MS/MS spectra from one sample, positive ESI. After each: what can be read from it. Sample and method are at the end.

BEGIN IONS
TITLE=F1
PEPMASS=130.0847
83.0583 2
84.0437 2 C4H6NO+ (C2H6O lost)
84.0809 21 C5H10N+ (CH2O2 lost)
85.0554 2
130.0847 100 C6H12NO2+ precursor
END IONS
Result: C6H12NO2+; most likely C6H11NO2 as [M+H]+. No structure assigned. This scan alone may not settle the call. (p = 0.71). Retention 0.3 min.
Candidates for C6H11NO2 [M+H]+, with the chance of each: cycloleucine, NC1(C(=O)O)CCCC1, p=0.13; Pipecolic acid, O=C(O)C1CCCCN1, p=0.06; 2-iminohexanoic acid, CCCCC(=N)C(=O)O, p=0.03; none of these, p=0.78

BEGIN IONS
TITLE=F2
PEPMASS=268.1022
95.0141 3
127.0251 2
129.0562 3
133.0453 4
136.0597 100 C4H10NO4+ (C6H4N4 lost)
137.0655 6
144.0994 2
150.0511 5 C3H8N3O4+ (C7H6N2 lost)
153.0632 3
158.9771 3
161.0439 2
175.0283 3
188.0916 2
193.0858 5
205.0996 2
208.0487 2
208.9974 2
225.1038 2
236.9717 2
243.0061 5
249.1256 3
268.1045 37 C10H14N5O4+ precursor
END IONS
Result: Likely Adenosine, Nc1ncnc2c1ncn2C1OC(CO)C(O)C1O (C10H13N5O4, [M+H]+). (p = 0.77). Retention 0.3 min.
Candidates for C10H13N5O4 [M+H]+, with the chance of each: Adenosine, Nc1ncnc2c1ncn2C1OC(CO)C(O)C1O, p=0.77; none of these, p=0.23

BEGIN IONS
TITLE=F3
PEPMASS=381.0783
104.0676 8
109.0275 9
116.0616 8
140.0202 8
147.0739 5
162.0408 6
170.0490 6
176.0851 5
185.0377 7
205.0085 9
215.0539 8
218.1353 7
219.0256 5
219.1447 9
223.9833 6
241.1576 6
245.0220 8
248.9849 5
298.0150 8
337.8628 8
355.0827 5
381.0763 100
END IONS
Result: Tentative composition C12H22KO11+. Another ion of the same compound would help confirm this. Retention 0.3 min.

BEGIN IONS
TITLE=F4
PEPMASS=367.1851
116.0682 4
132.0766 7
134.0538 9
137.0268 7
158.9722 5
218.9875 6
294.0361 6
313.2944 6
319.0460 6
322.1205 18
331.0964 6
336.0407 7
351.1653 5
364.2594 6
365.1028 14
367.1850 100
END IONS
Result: Ion formula C18H27N2O6+; adduct and structure open. This scan alone may not settle the call. Retention 0.7 min.

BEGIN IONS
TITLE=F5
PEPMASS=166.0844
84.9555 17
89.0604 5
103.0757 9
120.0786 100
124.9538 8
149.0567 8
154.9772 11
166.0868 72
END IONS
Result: Ion formula C9H12NO2+; adduct and structure open. This scan alone may not settle the call. Retention 0.7 min.

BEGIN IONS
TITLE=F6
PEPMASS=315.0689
101.0251 5
105.0322 100 C7H5O+
106.0348 5
116.0681 4
119.0453 7
123.0447 7 C7H7O2+ (C6H8O7 lost)
129.0165 5 C5H5O4+ (C8H10O5 lost)
139.1089 4
146.0501 5
147.0285 14 C5H7O5+ (C8H8O4 lost)
188.9263 3
189.9061 4
197.0117 6
249.0710 5
279.0375 4
284.9519 4
297.0583 3
307.9359 5
315.0666 26 C13H15O9+ precursor
END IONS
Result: Tentative composition C13H15O9+. Another ion of the same compound would help confirm this. (p = 0.81). Retention 1.1 min.

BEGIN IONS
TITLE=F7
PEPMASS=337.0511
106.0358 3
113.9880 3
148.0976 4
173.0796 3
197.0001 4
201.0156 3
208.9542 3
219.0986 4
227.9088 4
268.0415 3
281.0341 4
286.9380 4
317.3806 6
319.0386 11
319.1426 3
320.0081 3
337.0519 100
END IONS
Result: Ion formula C13H14NaO9+; adduct and structure open. Another ion of the same compound would help confirm this. Retention 1.1 min.

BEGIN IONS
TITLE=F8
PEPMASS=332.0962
101.0194 3
105.0327 100 C7H5O+
106.0345 10
111.0089 4
115.0894 3
119.0331 3
123.0408 17
125.0489 3
129.0175 5 C5H5O4+
147.0270 10 C5H7O5+ (C8H11NO4 lost)
161.9523 3
168.0609 2
203.0727 3
210.0751 3
253.0804 3
270.0717 2
279.0443 4
279.0659 4
280.0713 3
297.0575 31 C13H13O8+ (H2O + NH3 lost)
298.0627 7
315.0666 5
END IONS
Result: [M+NH4]+ of C13H14O9; best candidate, uncertain: 2-benzoyloxy-3,4,5-trihydroxyhexanedioic acid, O=C(OC(C(=O)O)C(O)C(O)C(O)C(=O)O)c1ccccc1. This scan alone may not settle the call. (p = 0.52). Retention 1.2 min.
Candidates for C13H14O9 [M+NH4]+, with the chance of each: 2-benzoyloxy-3,4,5-trihydroxyhexanedioic acid, O=C(OC(C(=O)O)C(O)C(O)C(O)C(=O)O)c1ccccc1, p=0.52; none of these, p=0.48

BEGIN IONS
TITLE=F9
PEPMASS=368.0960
85.0125 10
85.0279 8 C4H5O2+
133.0987 11
138.0301 13
178.0433 10
178.0645 10 C13H8N+ (C3H10O9 lost)
179.0419 10
180.0509 5 C5H10NO6+ (C11H8O3 lost)
206.0442 100 C10H8NO4+ (C6H10O5 lost)
208.0534 11
236.1019 12
254.1094 10
261.0257 12
269.0012 7
333.0656 7
351.2141 12
366.1811 8
368.0909 18
END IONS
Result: C16H18NO9+; most likely C16H17NO9 as [M+H]+. No structure assigned. This scan alone may not settle the call. (p = 0.92). Retention 1.2 min.
Candidates for C16H17NO9 [M+H]+, with the chance of each: Xanthurenate-8-O-glucoside, O=C(O)c1cc(O)c2cccc(OC3OC(CO)C(O)C(O)C3O)c2n1, p=0.15; none of these, p=0.85

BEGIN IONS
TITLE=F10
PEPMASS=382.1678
87.0790 7 C5H11O+
90.0548 12 C3H8NO2+
93.0366 5
114.9635 6
117.0922 5
124.0696 4
136.0594 5 C4H10NO4+
145.0239 5
145.0501 5 C6H9O4+
184.0895 17
202.1019 10
220.1165 100 C9H18NO5+ (C6H10O5 lost)
221.1149 5 C13H17O3+ (C2H11NO7 lost)
223.1121 5
243.1266 5
280.0618 6
282.8933 6
292.8958 4
348.1205 5
353.0699 8
380.1500 14
380.2302 6
END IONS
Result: [M+H]+ of C15H27NO10; a weak lead is CC(C)(COC1OC(CO)C(O)C(O)C1O)C(O)C(=O)NCCC(=O)O or something close to it. Class: Fatty Acyls. This scan alone may not settle the call. (p = 0.52). Retention 1.2 min.
Candidates for C15H27NO10 [M+H]+, with the chance of each: CC(C)(COC1OC(CO)C(O)C(O)C1O)C(O)C(=O)NCCC(=O)O, p=0.21; none of these, p=0.79

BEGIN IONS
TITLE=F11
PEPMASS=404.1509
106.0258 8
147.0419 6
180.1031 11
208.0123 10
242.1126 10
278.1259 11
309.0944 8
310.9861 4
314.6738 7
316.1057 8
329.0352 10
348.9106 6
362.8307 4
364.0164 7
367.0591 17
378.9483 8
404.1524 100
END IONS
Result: Tentative composition C16H23N5NaO6+. Another ion of the same compound would help confirm this. Retention 1.2 min.

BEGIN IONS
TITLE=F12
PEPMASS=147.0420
91.0508 26
118.9361 6
119.0473 17 C6H8NaO+ (CO lost)
120.0513 10
130.9804 9
133.0107 7
147.0420 100 C7H8NaO2+ precursor
END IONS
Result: Tentative composition C7H8NaO2+. (p = 0.66). Retention 1.2 min.
Candidates for C7H8O2 [M+Na]+, with the chance of each: 2-Furylacetone, CC(=O)Cc1ccco1, p=0.30; 4-Methylcatechol, Cc1ccc(O)c(O)c1, p=0.03; none of these, p=0.67

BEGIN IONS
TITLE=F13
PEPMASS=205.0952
115.0538 3
117.0678 2
118.0679 4
119.0675 2
130.0653 5 C9H8N+ indolylmethyl (quinolinium)
131.0703 2
132.0802 7 C9H10N+ (*Cc1c[nH]c2ccccc12)
133.0803 2
140.0673 2
142.0636 4
143.0764 4
144.0752 7
146.0388 2
146.0597 30 C9H8NO+ (C2H5NO lost)
147.0582 5
159.0930 6
160.0954 3
161.0822 2
179.0075 2
188.0689 100 C11H10NO2+ (NH3 lost)
189.0723 14
205.0936 4
END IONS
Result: Likely Tryptophan, NC(Cc1c[nH]c2ccccc12)C(=O)O (C11H12N2O2, [M+H]+). Class: Indoles and derivatives. (p = 0.83). Retention 1.3 min.
Candidates for C11H12N2O2 [M+H]+, with the chance of each: Tryptophan, NC(Cc1c[nH]c2ccccc12)C(=O)O, p=0.83; none of these, p=0.17

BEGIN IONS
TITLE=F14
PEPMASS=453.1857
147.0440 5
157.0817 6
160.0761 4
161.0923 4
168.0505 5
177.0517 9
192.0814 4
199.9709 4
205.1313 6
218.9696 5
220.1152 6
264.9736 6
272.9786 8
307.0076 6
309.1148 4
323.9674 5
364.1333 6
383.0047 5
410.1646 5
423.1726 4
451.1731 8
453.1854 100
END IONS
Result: Ion formula C21H29N2O9+; adduct and structure open. This scan alone may not settle the call. Retention 1.3 min.

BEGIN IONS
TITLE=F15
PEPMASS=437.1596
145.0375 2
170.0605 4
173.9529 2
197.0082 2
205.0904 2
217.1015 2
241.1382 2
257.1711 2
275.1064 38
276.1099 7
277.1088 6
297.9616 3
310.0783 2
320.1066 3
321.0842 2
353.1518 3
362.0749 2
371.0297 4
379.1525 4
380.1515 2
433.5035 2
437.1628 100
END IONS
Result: Tentative composition C16H30NaO12+. Another ion of the same compound would help confirm this. Retention 1.3 min.

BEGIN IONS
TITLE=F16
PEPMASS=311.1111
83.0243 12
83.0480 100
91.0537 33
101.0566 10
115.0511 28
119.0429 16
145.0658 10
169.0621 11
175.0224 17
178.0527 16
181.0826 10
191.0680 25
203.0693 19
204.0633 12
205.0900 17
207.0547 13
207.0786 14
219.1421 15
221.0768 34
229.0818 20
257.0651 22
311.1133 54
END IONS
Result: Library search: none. Formula: undetermined. By mass alone: 83.0243 C3H3N2O+. Retention 1.4 min.

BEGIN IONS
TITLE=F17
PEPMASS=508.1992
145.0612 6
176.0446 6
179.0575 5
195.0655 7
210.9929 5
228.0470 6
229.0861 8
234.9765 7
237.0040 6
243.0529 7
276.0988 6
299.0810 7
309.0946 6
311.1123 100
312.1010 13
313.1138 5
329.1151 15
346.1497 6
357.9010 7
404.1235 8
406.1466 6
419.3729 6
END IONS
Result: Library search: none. Formula candidates: C25H34NO8S+, score 0.13. Retention 1.4 min.

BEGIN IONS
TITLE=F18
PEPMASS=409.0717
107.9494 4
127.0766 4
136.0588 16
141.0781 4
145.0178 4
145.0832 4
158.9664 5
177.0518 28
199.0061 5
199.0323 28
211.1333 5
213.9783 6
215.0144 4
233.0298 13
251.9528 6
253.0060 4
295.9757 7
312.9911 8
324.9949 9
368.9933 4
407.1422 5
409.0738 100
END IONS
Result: Ion formula C16H18NaO11+; adduct and structure open. This scan alone may not settle the call. Retention 1.4 min.

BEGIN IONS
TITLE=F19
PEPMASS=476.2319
77.0616 8
87.0441 6 C4H7O2+
89.0575 12
103.0372 15 C4H7O3+
113.1067 5
131.0785 7
133.0840 9 C6H13O3+
163.0954 6 C7H15O4+
177.0542 6 C10H9O3+
177.1066 11
209.1007 10 C8H17O6+
261.1219 7
262.1039 7
289.0967 6
297.1525 100 C12H25O8+ (C6H13NO5 lost)
300.1316 7
319.1352 33
433.1897 6 C16H33O13+ (C2H5N lost)
456.2643 6
457.0567 7
474.1434 7
476.2352 30
END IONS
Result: Tentative composition C18H38NO13+. This scan alone may not settle the call. (p = 0.70). Retention 1.4 min.

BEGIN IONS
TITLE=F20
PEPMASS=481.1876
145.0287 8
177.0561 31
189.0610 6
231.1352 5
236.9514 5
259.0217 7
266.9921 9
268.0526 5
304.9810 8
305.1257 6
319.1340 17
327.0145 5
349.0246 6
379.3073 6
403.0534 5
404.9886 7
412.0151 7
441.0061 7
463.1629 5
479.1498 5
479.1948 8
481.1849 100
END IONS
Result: Tentative composition C18H34NaO13+. Another ion of the same compound would help confirm this. Retention 1.5 min.

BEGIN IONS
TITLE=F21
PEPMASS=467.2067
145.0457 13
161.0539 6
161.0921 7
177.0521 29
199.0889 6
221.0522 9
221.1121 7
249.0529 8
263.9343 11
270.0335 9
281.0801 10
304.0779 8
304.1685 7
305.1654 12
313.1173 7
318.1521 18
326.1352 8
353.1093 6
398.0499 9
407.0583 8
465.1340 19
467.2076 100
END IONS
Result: Ion formula C18H36NaO12+; adduct and structure open. Another ion of the same compound would help confirm this. Retention 1.5 min.

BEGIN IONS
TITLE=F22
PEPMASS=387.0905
99.0068 2
107.0472 5 C7H7O+
114.0324 2
117.0294 2
141.0078 2
144.1135 2
145.0277 14 C9H5O2+
149.0542 2
159.0610 2
165.0295 2
177.0535 100 C10H9O3+
178.0558 11
179.0550 2
207.0580 2
209.0919 2
223.1327 2
225.1571 2
259.1337 2
264.1237 2
285.9325 2
385.1028 3
385.1496 2
END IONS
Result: C16H19O11+; most likely C16H18O11 as [M+H]+. No structure assigned. This scan alone may not settle the call. (p = 0.92). Retention 1.5 min.
Candidates for C16H18O11 [M+H]+, with the chance of each: O-Feruloylgalactaric acid, COc1cc(C=CC(=O)OC(C(=O)O)C(O)C(O)C(O)C(=O)O)ccc1O, p=0.26; none of these, p=0.74

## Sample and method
Sample origin: Citrus sinensis
Acquired on: maXis 4G
Run details: material: leaf; extract: ethanol (100%)
Study: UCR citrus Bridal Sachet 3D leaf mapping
